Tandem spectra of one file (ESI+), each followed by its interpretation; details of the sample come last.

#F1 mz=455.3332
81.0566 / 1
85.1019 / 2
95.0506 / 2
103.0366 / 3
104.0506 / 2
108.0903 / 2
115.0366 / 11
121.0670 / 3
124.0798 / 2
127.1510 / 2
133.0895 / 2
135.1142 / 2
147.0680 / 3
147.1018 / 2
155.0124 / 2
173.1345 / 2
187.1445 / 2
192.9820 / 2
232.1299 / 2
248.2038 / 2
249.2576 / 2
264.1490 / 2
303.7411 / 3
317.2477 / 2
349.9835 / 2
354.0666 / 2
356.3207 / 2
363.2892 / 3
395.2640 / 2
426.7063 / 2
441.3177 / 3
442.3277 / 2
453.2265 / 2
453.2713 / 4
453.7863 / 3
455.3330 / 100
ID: By mass alone: 147.1018 C7H15O3+, 85.1019 C6H13+. Formula: undetermined. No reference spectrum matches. Observed at 393 s.

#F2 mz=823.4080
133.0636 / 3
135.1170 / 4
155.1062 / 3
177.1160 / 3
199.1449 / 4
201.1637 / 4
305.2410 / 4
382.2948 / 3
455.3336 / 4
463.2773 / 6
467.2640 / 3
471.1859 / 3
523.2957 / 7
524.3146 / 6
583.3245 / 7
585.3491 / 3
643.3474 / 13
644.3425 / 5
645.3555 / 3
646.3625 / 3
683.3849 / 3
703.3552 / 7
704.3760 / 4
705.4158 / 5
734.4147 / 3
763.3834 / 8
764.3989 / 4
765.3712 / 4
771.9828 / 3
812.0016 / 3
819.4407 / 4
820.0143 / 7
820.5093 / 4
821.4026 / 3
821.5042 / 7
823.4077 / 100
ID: Tentative composition C40H64NaO16+. Observed at 390 s.

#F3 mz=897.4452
157.0992 / 6
161.1323 / 3 <C12H17+>
171.1191 / 3
183.1165 / 3 <C14H15+>
294.3199 / 5
466.3265 / 7
467.2367 / 3
468.2668 / 2
477.3019 / 7
537.3197 / 9 <C31H46NaO6+>
538.3220 / 3
595.3574 / 7 <C34H52NaO7+>
596.3712 / 3
597.3445 / 7
598.3421 / 4
655.3818 / 5 <C36H56NaO9+>
656.3858 / 5
657.3571 / 7 <C35H54NaO10+>
658.3681 / 4
715.4094 / 4
717.3845 / 10
775.4210 / 6
777.4069 / 6 <C41H61O14+>
778.4178 / 5
835.4440 / 8 <C42H68NaO15+ (CH2O3 lost)>
836.4421 / 8 <C40H68O18+•>
837.4189 / 19 <C41H66NaO16+ (C2H4O2 lost)>
838.4290 / 10
839.4278 / 4
893.4570 / 7
893.5837 / 4
894.4465 / 3
895.2917 / 3
895.4645 / 60
895.5958 / 3
897.4483 / 100 <precursor>
ID: Tentative composition C43H70NaO18+. This scan alone may not settle the call. Estimated probability 0.79. Observed at 391 s.

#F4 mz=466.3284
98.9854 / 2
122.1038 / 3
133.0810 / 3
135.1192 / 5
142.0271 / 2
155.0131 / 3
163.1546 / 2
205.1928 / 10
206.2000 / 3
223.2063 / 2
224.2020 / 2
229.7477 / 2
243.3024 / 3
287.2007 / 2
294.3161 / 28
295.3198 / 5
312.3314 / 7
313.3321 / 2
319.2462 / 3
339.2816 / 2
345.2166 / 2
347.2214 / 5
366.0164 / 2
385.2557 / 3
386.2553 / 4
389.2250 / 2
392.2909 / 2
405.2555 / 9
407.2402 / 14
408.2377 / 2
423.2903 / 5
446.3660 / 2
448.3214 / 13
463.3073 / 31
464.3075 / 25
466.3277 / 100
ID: The ion is C23H49NO6P+. This scan alone may not settle the call. Observed at 394 s.

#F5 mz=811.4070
131.0888 / 1
133.0848 / 1
145.1003 / 2 <C11H13+>
147.1174 / 1 <C11H15+>
157.0997 / 2
159.1208 / 2
197.1304 / 2
199.1475 / 2 <C15H19+>
309.2551 / 2
451.2816 / 2 <C27H40NaO4+>
511.2984 / 6
512.3185 / 1
569.3461 / 1 <C32H50NaO7+>
571.3242 / 11 <C31H48NaO8+>
629.3631 / 2 <C34H54NaO9+>
631.3455 / 5 <C33H52NaO10+>
632.3427 / 3 <C31H52O13+•>
633.3588 / 1
670.3812 / 1
689.3897 / 2
691.3666 / 6
692.3732 / 2
693.3668 / 1
730.4100 / 1
749.4122 / 5
750.4042 / 2
751.3868 / 12 <C37H60NaO14+ (C2H4O2 lost)>
752.3939 / 8
807.4262 / 3
807.4738 / 2
807.5377 / 2
808.0132 / 1
808.4077 / 1
808.4816 / 1
809.4281 / 24
811.4084 / 100 <precursor>
ID: Tentative composition C39H64NaO16+. This scan alone may not settle the call. Estimated probability 0.77. Observed at 390 s.

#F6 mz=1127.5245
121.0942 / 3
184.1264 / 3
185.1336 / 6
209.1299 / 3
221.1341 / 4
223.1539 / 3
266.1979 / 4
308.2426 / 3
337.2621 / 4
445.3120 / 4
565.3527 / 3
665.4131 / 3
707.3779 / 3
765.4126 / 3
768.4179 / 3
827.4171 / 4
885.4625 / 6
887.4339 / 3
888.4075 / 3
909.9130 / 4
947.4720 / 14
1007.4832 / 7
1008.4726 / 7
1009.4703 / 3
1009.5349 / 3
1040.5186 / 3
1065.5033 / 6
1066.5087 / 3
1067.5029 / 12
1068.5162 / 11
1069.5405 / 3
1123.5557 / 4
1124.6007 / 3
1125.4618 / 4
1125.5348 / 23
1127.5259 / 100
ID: Tentative composition C53H84NaO24+. This scan alone may not settle the call. Observed at 393 s.

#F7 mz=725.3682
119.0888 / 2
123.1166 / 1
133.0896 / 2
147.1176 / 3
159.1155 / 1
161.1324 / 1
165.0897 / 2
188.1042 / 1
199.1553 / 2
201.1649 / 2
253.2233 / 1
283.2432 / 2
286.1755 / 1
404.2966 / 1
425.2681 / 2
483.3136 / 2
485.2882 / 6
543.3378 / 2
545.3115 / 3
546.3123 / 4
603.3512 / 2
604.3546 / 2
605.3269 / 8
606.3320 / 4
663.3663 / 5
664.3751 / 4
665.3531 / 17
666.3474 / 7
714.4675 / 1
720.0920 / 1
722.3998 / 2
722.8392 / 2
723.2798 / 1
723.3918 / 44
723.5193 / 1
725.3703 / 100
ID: Tentative composition C35H58NaO14+. This scan alone may not settle the call. Observed at 394 s.

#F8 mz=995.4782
89.0616 / 3
133.0897 / 3
133.1024 / 4
173.1336 / 4
181.1064 / 3 <C7H17O5+>
191.1152 / 3
223.1501 / 5
226.1745 / 3
251.1703 / 4
256.2448 / 3
401.1998 / 4 <C16H33O11+>
435.3480 / 3 <C27H47O4+>
494.3320 / 4
551.2998 / 3
575.3365 / 5
605.6653 / 3
635.3432 / 8
636.3792 / 5 <C33H57NaO10+•>
652.3801 / 3
695.3774 / 7
732.4410 / 3
755.3901 / 6 <C31H63O20+>
815.4250 / 14
816.4294 / 6
817.4603 / 3 <C41H69O16+>
854.4561 / 4
875.4175 / 3
876.4485 / 9
914.4940 / 3
935.4688 / 9
936.4616 / 8 <C46H73NaO18+•>
970.6047 / 3
992.6069 / 4
993.4834 / 3
993.5548 / 4
995.4864 / 100 <precursor>
ID: Tentative composition C48H76NaO20+. This scan alone may not settle the call. Estimated probability 0.79. Observed at 393 s.

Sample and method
Source: Homo sapiens
Instrument: maXis impact HD
This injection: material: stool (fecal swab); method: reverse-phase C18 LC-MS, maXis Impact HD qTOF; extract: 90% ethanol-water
Dataset: American Gut Phase 1 - Metabolomics
Keywords: human, stool, fecal, metabolome
Accession: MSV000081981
